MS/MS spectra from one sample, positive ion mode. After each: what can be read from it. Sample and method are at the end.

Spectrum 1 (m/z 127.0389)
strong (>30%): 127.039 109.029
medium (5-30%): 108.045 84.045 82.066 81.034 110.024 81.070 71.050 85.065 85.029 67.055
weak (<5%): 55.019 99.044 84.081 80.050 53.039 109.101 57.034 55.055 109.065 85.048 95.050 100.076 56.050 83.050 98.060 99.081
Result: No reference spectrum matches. Formula: undetermined. Precursor loses H2O to 109.029, CO to 99.044, C2H2O to 85.029, CH2O2 to 81.034. By mass alone: 109.029 C6H5O2+, 99.044 C5H7O2+, 95.050 C6H7O+, 85.029 C4H5O2+, 81.034 C5H5O+. Observed at 6.3 min.

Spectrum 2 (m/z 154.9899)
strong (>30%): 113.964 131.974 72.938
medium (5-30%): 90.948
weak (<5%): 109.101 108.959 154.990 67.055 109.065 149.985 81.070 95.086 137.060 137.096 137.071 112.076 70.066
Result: Reads as inorganic or metal-containing ion. (p = 0.80). Observed at 6.2 min.

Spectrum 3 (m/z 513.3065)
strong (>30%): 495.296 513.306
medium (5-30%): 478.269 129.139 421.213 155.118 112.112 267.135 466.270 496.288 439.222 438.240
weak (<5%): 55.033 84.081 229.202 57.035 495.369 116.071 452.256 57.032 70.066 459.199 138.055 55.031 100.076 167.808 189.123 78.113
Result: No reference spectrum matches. Formula candidates: C28H41N4O5+, score 0.33. By mass alone: 155.118 C8H15N2O+, 129.139 C7H17N2+, 112.112 C7H14N+. Observed at 6.3 min.

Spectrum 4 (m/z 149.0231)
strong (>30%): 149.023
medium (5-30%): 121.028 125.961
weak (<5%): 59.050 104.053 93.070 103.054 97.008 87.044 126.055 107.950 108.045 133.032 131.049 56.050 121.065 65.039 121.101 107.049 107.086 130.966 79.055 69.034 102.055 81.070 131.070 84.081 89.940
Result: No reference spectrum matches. Formula: undetermined. Precursor loses CO to 121.028. By mass alone: 102.055 C4H8NO2+, 87.044 C4H7O2+, 69.034 C4H5O+. Observed at 6.2 min.

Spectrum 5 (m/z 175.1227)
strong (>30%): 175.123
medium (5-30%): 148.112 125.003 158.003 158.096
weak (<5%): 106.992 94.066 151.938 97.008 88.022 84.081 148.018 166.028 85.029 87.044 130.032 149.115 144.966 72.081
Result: Tentative composition C11H15N2+. May be an in-source fragment. Observed at 6.3 min.

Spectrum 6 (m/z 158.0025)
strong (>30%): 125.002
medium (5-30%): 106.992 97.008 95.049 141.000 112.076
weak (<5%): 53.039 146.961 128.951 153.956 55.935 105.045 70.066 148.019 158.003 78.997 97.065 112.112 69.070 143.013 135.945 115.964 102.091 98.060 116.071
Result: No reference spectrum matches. Formula: undetermined. Observed at 6.3 min.

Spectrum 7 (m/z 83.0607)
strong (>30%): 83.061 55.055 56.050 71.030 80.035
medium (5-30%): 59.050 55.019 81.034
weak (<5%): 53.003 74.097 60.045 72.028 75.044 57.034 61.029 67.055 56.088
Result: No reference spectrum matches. Formula: undetermined. Precursor loses HCN to 56.050. Observed at 6.3 min.

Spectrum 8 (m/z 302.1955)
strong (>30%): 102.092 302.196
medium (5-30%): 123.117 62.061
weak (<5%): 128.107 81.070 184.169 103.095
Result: [M+H]+ of C15H27NO5; best candidate, uncertain: CC1(C)CC(OC(=O)CCC(=O)O)CC(C)(C)N1CCO. (p = 0.65). Observed at 6.3 min.
Peak formulas, by exact mass: 302.196 C15H28NO5+ precursor; 123.117 C9H15+ (C6H13NO5 lost); 102.092 C5H12NO+; 62.061 C2H8NO+
Candidates for C15H27NO5 [M+H]+, with the chance of each: 0.65 CC1(C)CC(OC(=O)CCC(=O)O)CC(C)(C)N1CCO; 0.05 CC1(C)CC(O)CC(C)(C)N1CCOC(=O)CCC(=O)O; 0.04 CCON1C(C)(C)CC(OC(=O)CCC(=O)O)CC1(C)C; 0.03 CC(O)N1C(C)(C)CC(OC(=O)CCC(=O)O)CC1(C)C; 0.23 none of these

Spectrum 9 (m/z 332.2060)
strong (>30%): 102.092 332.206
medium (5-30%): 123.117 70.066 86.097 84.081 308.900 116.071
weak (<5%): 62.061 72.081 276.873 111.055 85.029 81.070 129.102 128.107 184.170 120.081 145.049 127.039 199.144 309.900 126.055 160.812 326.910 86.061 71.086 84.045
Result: Likely formula C16H29NO6 ([M+H]+, ion C16H30NO6+). (p = 0.76). Observed at 6.3 min.
Peak formulas, by exact mass: 332.206 C16H30NO6+ precursor; 123.117 C9H15+; 116.071 C5H10NO2+; 102.092 C5H12NO+; 86.097 C5H12N+; 85.029 C4H5O2+; 84.081 C5H10N+; 72.081 C4H10N+; 70.066 C4H8N+; 62.061 C2H8NO+

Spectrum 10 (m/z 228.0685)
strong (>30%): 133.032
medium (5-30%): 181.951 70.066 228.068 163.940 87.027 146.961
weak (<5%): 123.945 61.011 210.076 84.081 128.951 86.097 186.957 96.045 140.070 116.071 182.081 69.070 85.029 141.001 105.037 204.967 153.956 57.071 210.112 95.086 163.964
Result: Tentative composition C10H14NO3S+. (p = 0.70). Observed at 6.2 min.
Peak formulas, by exact mass: 228.068 C10H14NO3S+ precursor; 133.032 C5H9O2S+ (C5H5NO lost); 87.027 C4H7S+ (C6H7NO3 lost); 70.066 C4H8N+ (C6H6O3S lost)
Candidates for C10H14NO3S [M]+, with the chance of each: 0.17 CSCCC(C(=O)O)[n+]1cccc(O)c1 (in silico); 0.83 none of these

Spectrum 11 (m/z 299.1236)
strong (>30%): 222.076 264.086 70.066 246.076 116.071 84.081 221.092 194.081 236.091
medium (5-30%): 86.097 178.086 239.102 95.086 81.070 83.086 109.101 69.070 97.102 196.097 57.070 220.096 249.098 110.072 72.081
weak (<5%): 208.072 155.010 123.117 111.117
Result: Tentative composition C13H19N2O6+. (p = 0.74). Observed at 6.3 min.
Peak formulas, by exact mass: 264.086 C13H14NO5+ (H2O + NH3 lost); 246.076 C13H12NO4+ (2 H2O + NH3 lost); 239.102 C11H15N2O4+ (C2H4O2 lost); 236.091 C12H14NO4+ (CH5NO2 lost); 222.076 C11H12NO4+ (C2H7NO2 lost); 221.092 C11H13N2O3+ (C2H6O3 lost); 220.096 C12H14NO3+ (CH5NO3 lost); 196.097 C10H14NO3+ (C3H5NO3 lost); 194.081 C10H12NO3+ (C3H7NO3 lost); 178.086 C10H12NO2+ (C3H7NO4 lost); 123.117 C9H15+ (C4H4N2O6 lost); 116.071 C5H10NO2+ (C8H9NO4 lost); 111.117 C8H15+ (C5H4N2O6 lost); 109.101 C8H13+ (C5H6N2O6 lost); 97.102 C7H13+; 95.086 C7H11+; 86.097 C5H12N+; 84.081 C5H10N+; 83.086 C6H11+; 81.070 C6H9+; 72.081 C4H10N+; 70.066 C4H8N+; 69.070 C5H9+; 57.070 C4H9+
Candidates for C13H15NO6 [M+NH4]+, with the chance of each: 0.16 O=C(O)CCc1cc(O)c2n(c1=O)C(C(=O)O)CCC2; 0.84 none of these

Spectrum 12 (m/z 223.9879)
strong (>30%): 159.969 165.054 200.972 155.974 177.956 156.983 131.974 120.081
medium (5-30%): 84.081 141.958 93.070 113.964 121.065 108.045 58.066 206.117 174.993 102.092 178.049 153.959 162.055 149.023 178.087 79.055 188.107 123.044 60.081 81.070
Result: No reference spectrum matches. Formula: undetermined. Observed at 6.3 min.

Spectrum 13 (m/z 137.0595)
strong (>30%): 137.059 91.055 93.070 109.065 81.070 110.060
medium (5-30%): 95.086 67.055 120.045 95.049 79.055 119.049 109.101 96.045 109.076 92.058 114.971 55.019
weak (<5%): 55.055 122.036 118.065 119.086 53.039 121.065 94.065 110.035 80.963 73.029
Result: Likely formula C8H8O2 ([M+H]+, ion C8H9O2+). (p = 0.74). Observed at 6.2 min.
Peak formulas, by exact mass: 137.059 C8H9O2+ precursor; 119.049 C8H7O+ (H2O lost); 109.065 C7H9O+ (CO lost); 95.049 C6H7O+ (C2H2O lost); 93.070 C7H9+ (CO2 lost); 91.055 C7H7+ (CH2O2 lost); 81.070 C6H9+ (C2O2 lost); 79.055 C6H7+ (C2H2O2 lost); 73.029 C3H5O2+ (C5H4 lost); 67.055 C5H7+ (C3H2O2 lost); 55.055 C4H7+ (C4H2O2 lost); 55.019 C3H3O+ (C5H6O lost); 53.039 C4H5+ (C4H4O2 lost)

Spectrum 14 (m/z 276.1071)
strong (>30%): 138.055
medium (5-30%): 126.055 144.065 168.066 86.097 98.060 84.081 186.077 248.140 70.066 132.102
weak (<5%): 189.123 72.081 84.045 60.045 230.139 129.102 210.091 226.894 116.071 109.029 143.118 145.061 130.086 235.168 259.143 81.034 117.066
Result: [M+H-H2O]+ of C11H19NO8; probably N-Acetylmuramic Acid, CC(=O)NC1C(O)OC(CO)C(O)C1OC(C)C(=O)O or a near isomer. Class: Organooxygen compounds. (p = 0.78). Observed at 6.3 min.
Peak formulas, by exact mass: 186.077 C8H12NO4+ (C3H6O3 lost); 168.066 C8H10NO3+ (C3H8O4 lost); 144.065 C6H10NO3+ (C5H8O4 lost); 138.055 C7H8NO2+ (C4H10O5 lost); 132.102 C6H14NO2+ (C5H4O5 lost); 126.055 C6H8NO2+ (C5H10O5 lost); 98.060 C5H8NO+ (C6H10O6 lost); 86.097 C5H12N+ (C6H6O7 lost); 84.081 C5H10N+ (C6H8O7 lost); 84.045 C4H6NO+ (C7H12O6 lost); 72.081 C4H10N+; 70.066 C4H8N+; 60.045 C2H6NO+
Candidates, with the chance of each: 0.37 N-Acetylmuramic Acid, CC(=O)NC1C(O)OC(CO)C(O)C1OC(C)C(=O)O as [M+H-H2O]+; 0.13 CC(O)=NC1C2OCC(O2)C(O)C1OC(C)C(=O)O as [M+H]+; 0.50 none of these

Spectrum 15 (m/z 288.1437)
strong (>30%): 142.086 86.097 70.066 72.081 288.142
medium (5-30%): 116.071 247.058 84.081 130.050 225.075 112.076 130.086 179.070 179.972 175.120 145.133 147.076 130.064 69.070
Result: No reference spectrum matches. Formula: undetermined. Precursor loses C6H10O4 to 142.086. By mass alone: 142.086 C7H12NO2+, 130.086 C6H12NO2+, 130.050 C5H8NO3+, 116.071 C5H10NO2+, 112.076 C6H10NO+, 86.097 C5H12N+, 84.081 C5H10N+, 72.081 C4H10N+. Possible markers: 86.097 (leucine or isoleucine immonium), 84.081 (lysine or pipecolate immonium). Observed at 6.2 min.

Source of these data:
Species: Mus musculus
This injection: treatment: high-fat diet
Study: The effect of Hyperoside in High-fat Fed mus on Metabolism
Keywords: hyperin, intestinal flora, transcriptomics, metabolomics
Accession: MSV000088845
